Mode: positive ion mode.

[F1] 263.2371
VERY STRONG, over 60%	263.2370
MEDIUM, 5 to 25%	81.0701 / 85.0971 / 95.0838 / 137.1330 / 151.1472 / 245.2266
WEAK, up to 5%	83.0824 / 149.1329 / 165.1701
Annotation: Composition C18H31O+; not identified further. May be an in-source fragment. Retention time: 9.2 min.

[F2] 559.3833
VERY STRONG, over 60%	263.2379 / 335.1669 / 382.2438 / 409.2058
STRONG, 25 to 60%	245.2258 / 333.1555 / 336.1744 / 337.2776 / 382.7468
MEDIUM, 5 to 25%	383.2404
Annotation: No formula scored well. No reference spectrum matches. Retention time: 9.3 min.

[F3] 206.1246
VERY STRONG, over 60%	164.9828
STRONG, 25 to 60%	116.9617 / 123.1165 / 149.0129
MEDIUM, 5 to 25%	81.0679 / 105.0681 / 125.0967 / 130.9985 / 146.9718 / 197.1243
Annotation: No formula scored well. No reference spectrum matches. Retention time: 9.2 min.

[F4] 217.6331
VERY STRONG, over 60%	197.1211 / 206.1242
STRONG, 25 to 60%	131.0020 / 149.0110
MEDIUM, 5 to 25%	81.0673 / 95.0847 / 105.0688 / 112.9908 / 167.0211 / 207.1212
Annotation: No formula scored well. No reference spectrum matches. Retention time: 9.2 min.

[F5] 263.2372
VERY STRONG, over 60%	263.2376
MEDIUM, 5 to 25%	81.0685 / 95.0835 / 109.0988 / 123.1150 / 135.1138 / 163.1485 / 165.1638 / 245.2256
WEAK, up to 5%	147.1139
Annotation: Composition C18H31O+; not identified further. A better scan would help confirm this. Retention time: 9.2 min.

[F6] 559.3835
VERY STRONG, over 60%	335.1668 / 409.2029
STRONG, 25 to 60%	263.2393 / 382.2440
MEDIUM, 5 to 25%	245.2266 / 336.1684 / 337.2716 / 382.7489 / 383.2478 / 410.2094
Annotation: No formula scored well. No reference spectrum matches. Retention time: 9.3 min.

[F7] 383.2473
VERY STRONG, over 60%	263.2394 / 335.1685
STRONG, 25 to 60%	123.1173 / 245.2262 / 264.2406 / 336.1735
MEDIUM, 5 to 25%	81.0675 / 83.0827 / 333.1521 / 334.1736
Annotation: By mass alone: 123.1173 C9H15+. No formula scored well. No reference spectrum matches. Retention time: 9.3 min.

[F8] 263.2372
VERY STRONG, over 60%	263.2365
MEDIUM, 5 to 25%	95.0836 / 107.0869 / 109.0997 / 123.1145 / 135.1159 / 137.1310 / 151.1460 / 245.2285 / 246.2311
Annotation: Composition C18H31O+; not identified further. A better scan would help confirm this. Retention time: 9.3 min.

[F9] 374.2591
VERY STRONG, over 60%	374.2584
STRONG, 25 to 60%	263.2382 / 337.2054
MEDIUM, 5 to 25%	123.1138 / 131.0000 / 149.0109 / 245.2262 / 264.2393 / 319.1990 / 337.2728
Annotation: No formula scored well. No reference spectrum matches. Retention time: 9.3 min.

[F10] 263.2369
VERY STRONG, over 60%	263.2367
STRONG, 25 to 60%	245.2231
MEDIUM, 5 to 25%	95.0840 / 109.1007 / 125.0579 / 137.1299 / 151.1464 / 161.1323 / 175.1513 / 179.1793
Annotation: Composition C18H31O+; not identified further. May be an in-source fragment. Retention time: 9.2 min.

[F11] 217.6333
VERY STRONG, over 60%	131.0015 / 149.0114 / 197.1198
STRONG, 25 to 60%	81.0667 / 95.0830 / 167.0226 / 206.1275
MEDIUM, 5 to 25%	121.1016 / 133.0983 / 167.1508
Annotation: No formula scored well. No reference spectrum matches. Retention time: 9.2 min.

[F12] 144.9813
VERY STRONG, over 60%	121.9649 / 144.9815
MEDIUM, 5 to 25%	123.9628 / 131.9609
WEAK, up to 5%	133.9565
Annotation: Reads as inorganic or metal-containing ion. Retention time: 9.4 min.

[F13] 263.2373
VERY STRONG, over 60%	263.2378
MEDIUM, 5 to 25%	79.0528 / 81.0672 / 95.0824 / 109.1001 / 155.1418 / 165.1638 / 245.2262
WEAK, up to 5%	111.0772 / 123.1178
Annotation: Composition C18H31O+; not identified further. A better scan would help confirm this. Retention time: 9.2 min.

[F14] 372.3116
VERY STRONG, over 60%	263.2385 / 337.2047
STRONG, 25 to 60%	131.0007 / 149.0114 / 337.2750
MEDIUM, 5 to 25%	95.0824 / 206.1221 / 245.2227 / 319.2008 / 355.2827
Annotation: Tentative composition C21H42NO4+. A better scan would help confirm this. Much of the strong signal is not assigned to this ion. Retention time: 9.3 min.

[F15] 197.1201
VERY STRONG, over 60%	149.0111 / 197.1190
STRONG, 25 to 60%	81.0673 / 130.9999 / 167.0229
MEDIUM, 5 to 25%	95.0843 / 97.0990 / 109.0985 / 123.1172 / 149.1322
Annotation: No formula scored well. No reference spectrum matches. Retention time: 9.2 min.

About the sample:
Source: Mus musculus
Acquired on: maXis
Time: 6 months
Treatment: high-fat diet
Health: NASH, obesity, no IgA
Antibiotics: none
Strain: C57Bl/6
Material: feces
Genotype: Iga knockout
Extract: ethanol-water (9:1)
Method: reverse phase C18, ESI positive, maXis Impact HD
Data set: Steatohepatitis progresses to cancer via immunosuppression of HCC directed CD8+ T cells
